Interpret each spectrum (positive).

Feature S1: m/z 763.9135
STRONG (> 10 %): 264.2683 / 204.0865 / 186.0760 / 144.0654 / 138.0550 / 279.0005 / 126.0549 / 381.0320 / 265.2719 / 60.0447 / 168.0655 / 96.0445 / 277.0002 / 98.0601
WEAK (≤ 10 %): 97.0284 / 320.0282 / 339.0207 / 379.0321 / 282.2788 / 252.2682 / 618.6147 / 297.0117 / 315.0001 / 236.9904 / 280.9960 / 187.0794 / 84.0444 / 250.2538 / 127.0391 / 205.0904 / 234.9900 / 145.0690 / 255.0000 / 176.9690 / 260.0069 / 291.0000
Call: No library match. Formula: undetermined. Fragments with one fitting formula: 168.0655 C8H10NO3+, 144.0654 C6H10NO3+, 138.0550 C7H8NO2+, 127.0391 C6H7O3+, 126.0549 C6H8NO2+, 98.0601 C5H8NO+, 97.0284 C5H5O2+, 96.0445 C5H6NO+, 84.0444 C4H6NO+, 60.0447 C2H6NO+. Eluted at 729 s.

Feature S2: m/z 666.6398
STRONG (> 10 %): 311.2941 [C20H39O2+] / 666.6395 [C42H84NO4+ (precursor)] / 312.2973
WEAK (≤ 10 %): 59.0494 [C3H7O+] / 309.2790
Call: Ion formula probably C42H84NO4+. Eluted at 720 s.
Structure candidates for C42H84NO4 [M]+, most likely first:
  dimethylbis[2-(octadecanoyloxy)ethyl]azanium, CCCCCCCCCCCCCCCCCC(=O)OCC[N+](C)(C)CCOC(=O)CCCCCCCCCCCCCCCCC: 30%
  not listed: 70%

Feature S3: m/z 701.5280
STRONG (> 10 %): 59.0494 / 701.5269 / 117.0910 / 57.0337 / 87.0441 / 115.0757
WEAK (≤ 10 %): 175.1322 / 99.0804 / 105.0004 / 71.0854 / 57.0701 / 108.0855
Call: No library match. Formula: undetermined. Fragments with one fitting formula: 117.0910 C6H13O2+, 115.0757 C6H11O2+, 99.0804 C6H11O+, 87.0441 C4H7O2+, 59.0494 C3H7O+, 57.0337 C3H5O+. Eluted at 716 s.

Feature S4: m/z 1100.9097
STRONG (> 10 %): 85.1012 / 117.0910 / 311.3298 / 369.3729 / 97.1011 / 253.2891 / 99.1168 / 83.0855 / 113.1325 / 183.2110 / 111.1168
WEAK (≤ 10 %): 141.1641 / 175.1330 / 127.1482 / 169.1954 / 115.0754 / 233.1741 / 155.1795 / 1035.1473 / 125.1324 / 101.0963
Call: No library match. Formula: undetermined. Fragments with one fitting formula: 141.1641 C10H21+, 117.0910 C6H13O2+, 113.1325 C8H17+, 111.1168 C8H15+, 99.1168 C7H15+, 97.1011 C7H13+, 85.1012 C6H13+, 83.0855 C6H11+. Eluted at 666 s.

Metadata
Source given for the study: built environment
MS platform: Q Exactive
Material: plastic surface swab
Extract: 50% ethanol
Surface location: 1st floor directory by grand staircase
Method: C18 positive ESI Q Exactive Plus
Setting: research building
Dataset: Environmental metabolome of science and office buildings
